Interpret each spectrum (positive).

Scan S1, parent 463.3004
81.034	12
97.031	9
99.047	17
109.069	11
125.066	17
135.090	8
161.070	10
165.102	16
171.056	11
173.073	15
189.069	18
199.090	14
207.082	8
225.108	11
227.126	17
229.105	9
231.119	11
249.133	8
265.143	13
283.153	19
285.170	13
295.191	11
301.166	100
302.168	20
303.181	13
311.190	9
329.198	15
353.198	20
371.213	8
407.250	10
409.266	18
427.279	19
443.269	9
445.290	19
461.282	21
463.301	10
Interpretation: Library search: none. No confident formula. Precursor loses 2 H2O to 427.279. Fragments with one fitting formula: 165.102 C9H13N2O+, 81.034 C5H5O+. Eluted at 181 s.

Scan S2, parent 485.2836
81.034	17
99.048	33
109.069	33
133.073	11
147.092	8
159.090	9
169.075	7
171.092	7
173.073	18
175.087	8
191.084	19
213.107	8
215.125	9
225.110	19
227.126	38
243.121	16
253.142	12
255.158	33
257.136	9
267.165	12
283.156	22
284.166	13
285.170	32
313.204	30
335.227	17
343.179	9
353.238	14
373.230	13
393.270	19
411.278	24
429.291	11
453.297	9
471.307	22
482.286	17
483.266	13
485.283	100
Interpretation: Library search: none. No confident formula. Fragments with one fitting formula: 171.092 C11H11N2+, 147.092 C9H11N2+, 81.034 C5H5O+. Eluted at 209 s.

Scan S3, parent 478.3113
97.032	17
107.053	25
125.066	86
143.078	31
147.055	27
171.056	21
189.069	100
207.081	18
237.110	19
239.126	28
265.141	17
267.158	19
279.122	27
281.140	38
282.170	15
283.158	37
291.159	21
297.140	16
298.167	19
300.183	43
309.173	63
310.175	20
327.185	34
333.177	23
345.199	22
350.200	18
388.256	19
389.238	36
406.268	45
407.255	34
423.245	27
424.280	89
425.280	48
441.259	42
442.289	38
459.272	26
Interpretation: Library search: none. No confident formula. Precursor loses 2 H2O to 442.289, 3 H2O to 424.280. Eluted at 172 s.

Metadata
Organism or sample type: Trachymyrmex septentrionalis and its fungal garden
Acquired on: impact HD
Study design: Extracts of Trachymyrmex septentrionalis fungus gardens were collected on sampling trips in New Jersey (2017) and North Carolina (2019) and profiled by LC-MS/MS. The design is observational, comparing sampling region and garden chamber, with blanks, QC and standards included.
Sample metadata: extract: dichloromethane:methanol 2:1; latitude and longitude as deposited: 34.70 N, 78.62 W; material: fungus garden; chamber: top
Dataset: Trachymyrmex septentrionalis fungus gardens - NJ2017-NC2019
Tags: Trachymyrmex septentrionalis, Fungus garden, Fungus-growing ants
